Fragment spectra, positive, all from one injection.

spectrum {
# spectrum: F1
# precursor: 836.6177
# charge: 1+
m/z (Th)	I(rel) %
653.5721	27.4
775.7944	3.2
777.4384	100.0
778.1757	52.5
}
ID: Ion formula probably C46H88NNaO8P+. This scan alone may not settle the call. Some main peaks are unassigned, so the spectrum may be mixed. Observed at 22.4 min.

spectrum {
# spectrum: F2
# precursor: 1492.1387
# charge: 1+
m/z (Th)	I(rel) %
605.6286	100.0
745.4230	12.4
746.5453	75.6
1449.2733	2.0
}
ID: Ion formula C82H161N2O16P2+; adduct and structure open. Another ion of the same compound would help confirm this. Some main peaks are unassigned, so the spectrum may be mixed. Observed at 22.5 min.

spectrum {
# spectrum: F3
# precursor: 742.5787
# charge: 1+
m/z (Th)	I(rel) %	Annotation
266.2677	3.8
339.2974	3.1
350.2402	4.3
353.3568	2.5
364.2654	100.0	C25H34NO+
365.3181	7.2
376.2582	3.1
378.2951	24.7
379.3355	43.9	C21H48O3P+
390.3400	10.2	C25H44NO2+
393.3373	2.3
404.2877	11.9
406.4077	2.0
683.5174	7.0
698.5461	6.5
699.5006	4.0
724.5889	23.8
}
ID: Probably PE 37:1, C42H82NO8P, as [M+H-H2O]+. Observed at 22.8 min.

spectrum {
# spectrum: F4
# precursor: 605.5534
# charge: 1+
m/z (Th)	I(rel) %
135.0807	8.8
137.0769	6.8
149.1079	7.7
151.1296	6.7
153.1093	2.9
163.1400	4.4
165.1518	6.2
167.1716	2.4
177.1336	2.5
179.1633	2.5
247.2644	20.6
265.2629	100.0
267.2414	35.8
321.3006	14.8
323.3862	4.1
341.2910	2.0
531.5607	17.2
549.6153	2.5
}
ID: Ion formula probably C39H73O4+. This scan alone may not settle the call. Some main peaks are unassigned, so the spectrum may be mixed. Observed at 22.5 min.

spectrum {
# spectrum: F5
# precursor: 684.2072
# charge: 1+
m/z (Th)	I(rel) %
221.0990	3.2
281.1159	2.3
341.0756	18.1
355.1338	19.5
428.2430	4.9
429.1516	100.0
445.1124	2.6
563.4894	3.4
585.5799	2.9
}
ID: Likely siloxane background ion. This scan alone may not settle the call. Observed at 22.0 min.

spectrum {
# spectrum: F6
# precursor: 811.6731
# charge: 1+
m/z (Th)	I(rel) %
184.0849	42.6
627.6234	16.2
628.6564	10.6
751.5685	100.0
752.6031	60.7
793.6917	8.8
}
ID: Ion formula probably C47H92N2O6P+. This scan alone may not settle the call. Observed at 22.5 min.

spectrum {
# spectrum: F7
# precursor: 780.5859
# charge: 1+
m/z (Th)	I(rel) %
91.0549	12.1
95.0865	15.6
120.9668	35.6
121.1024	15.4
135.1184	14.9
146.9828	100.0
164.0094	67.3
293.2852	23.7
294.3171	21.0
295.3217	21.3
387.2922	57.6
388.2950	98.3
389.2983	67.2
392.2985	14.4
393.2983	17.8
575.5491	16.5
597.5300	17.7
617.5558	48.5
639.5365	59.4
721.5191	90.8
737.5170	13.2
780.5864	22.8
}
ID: Fragments with one fitting formula: 121.1024 C9H13+, 95.0865 C7H11+, 91.0549 C7H7+. Observed at 22.1 min.

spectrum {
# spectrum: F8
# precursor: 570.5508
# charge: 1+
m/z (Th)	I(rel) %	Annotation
93.0705	2.7	C7H9+
95.0862	27.7	C7H11+
96.0925	3.3
97.1022	8.1	C7H13+
107.0862	3.2	C8H11+
109.1019	17.2	C8H13+
110.1084	1.8
111.1179	5.6	C8H15+
121.1020	12.0	C9H13+
123.1176	9.0	C9H15+
125.1334	2.3	C9H17+
135.1178	11.5	C10H15+
137.1334	4.1	C10H17+
149.1336	5.5	C11H17+
151.1492	2.3	C11H19+
158.1932	1.8
172.2088	2.3
207.2120	2.3	C15H27+
225.2228	17.5	C15H29O+
254.2878	8.1
272.2984	17.0
570.5512	100.0	precursor
}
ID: Ion formula probably C35H72NO4+. This scan alone may not settle the call. Observed at 22.8 min.

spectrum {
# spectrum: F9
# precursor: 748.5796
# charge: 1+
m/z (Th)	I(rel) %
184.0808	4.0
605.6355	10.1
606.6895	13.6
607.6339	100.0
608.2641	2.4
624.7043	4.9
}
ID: Ion formula probably C41H81NO8P+. What was isolated is the M+2 isotope of that ion. Observed at 22.5 min.

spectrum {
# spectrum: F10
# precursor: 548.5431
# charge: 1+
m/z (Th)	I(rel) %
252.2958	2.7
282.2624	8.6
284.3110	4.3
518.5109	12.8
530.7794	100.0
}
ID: Ion formula C36H70NO2+; adduct and structure open. This scan alone may not settle the call. Some main peaks are unassigned, so the spectrum may be mixed. Observed at 22.6 min.

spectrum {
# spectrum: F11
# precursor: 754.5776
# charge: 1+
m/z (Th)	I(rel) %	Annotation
294.3447	6.6
363.3046	100.0	C20H44O3P+
364.2650	57.9	C25H34NO+
365.3314	2.6
390.3379	8.9	C25H44NO2+
391.4252	38.8
613.5581	5.6	C41H73O3+ (C2H8NO4P lost)
736.5781	46.6
}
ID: Ion formula probably C43H81NO7P+. This scan alone may not settle the call. Observed at 22.6 min.

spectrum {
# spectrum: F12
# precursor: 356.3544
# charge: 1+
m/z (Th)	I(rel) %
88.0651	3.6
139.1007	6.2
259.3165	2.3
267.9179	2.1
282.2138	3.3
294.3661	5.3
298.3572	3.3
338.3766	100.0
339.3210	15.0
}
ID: Ion formula probably C22H46NO2+. Some main peaks are unassigned, so the spectrum may be mixed. Observed at 22.7 min.

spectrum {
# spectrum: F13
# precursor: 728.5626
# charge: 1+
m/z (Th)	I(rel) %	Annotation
266.2845	2.8
337.3016	12.5
339.3142	6.0
364.2922	100.0
365.3248	38.3
390.3195	22.0
392.2939	43.5	C20H43NO4P+
587.4989	2.7
710.5920	21.9
}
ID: Ion formula C41H79NO7P+; adduct and structure open. Likely class: Glycerophospholipids. This scan alone may not settle the call. Observed at 22.4 min.

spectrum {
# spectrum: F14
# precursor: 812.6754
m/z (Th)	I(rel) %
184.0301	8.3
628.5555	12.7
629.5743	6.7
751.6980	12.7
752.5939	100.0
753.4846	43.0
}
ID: Ion formula probably C47H92N2O6P+. What was isolated is the M+1 isotope of that ion. Observed at 22.4 min.

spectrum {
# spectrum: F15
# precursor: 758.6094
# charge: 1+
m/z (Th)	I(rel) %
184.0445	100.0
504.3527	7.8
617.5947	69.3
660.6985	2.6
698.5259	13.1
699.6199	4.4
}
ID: Ion formula probably C43H85NO7P+. Likely class: Glycerophospholipids. Observed at 22.1 min.

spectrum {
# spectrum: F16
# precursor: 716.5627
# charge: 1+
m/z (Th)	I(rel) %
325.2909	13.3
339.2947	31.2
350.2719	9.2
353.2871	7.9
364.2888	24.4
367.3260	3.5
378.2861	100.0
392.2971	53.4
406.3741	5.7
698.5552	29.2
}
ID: Ion formula C40H79NO7P+; adduct and structure open. Observed at 22.8 min.

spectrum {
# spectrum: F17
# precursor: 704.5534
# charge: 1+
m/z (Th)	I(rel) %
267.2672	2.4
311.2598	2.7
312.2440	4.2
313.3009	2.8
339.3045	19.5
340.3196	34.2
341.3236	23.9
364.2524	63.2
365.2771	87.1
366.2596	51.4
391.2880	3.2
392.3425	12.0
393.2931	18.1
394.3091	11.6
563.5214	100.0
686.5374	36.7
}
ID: Ion formula probably C39H77NO7P+. What was isolated is the M+2 isotope of that ion. Observed at 22.0 min.

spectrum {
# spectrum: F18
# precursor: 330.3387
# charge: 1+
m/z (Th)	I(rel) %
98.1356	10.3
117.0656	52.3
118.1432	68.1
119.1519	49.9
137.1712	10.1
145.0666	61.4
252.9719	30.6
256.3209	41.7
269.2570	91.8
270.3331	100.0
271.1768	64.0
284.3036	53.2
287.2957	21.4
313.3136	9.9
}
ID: Ion formula C20H44NO2+; adduct and structure open. Some main peaks are unassigned, so the spectrum may be mixed. Observed at 22.7 min.

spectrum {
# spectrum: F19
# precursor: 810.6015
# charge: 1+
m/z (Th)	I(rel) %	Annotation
146.9826	100.0	C2H5NaO4P+
265.2539	2.5
467.2556	5.1	C23H41NaO6P+
605.5538	45.4	C39H73O4+
627.5359	70.8	C39H72NaO4+ (C5H14NO4P lost)
751.5287	24.9	C41H77NaO8P+ (C3H9N lost)
810.6024	11.8	precursor
}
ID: Ion formula probably C44H86NNaO8P+. This scan alone may not settle the call. Observed at 22.3 min.

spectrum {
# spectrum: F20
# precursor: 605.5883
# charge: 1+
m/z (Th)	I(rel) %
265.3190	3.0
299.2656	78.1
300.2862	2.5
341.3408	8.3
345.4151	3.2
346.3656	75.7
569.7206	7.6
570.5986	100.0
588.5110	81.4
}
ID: Likely inorganic or metal-containing ion. This scan alone may not settle the call. Observed at 22.8 min.

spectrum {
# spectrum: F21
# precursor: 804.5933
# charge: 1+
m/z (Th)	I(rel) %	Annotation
184.0408	16.2	C11H6NO2+
185.0469	3.8
294.3380	4.3
392.3264	85.6
413.3303	44.2	C27H43NO2+•
605.5836	26.6
663.5978	2.2
745.5590	26.5	C45H78O6P+ (C2H5NO lost)
746.5654	100.0	C45H79O6P+•
786.5855	14.3	C47H81NO6P+ (H2O lost)
}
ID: Ion formula probably C47H83NO7P+. This scan alone may not settle the call. Observed at 22.5 min.

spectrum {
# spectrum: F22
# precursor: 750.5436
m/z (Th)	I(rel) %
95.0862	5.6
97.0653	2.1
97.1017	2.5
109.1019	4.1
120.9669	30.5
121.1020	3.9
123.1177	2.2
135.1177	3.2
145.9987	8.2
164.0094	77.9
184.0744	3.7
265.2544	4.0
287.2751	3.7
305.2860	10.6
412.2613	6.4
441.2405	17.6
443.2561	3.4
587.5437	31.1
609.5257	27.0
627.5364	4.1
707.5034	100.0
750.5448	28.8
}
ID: Neutral losses: C2H8NO4P to 609.5257. Fragments with one fitting formula: 95.0862 C7H11+. Candidate ion formulas, none certain: C41H78NNaO7P+, score 0.14. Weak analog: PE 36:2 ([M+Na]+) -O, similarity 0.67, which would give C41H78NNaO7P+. Observed at 22.1 min.

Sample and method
Source: Homo sapiens
Mass spectrometer: LTQ Orbitrap Velos
Study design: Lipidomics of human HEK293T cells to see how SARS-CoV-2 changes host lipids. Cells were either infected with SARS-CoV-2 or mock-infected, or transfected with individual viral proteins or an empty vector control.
This injection: strain: HEK293T; material: cells; treatment: viral protein NSP5 plasmid; time: 48 h
Dataset: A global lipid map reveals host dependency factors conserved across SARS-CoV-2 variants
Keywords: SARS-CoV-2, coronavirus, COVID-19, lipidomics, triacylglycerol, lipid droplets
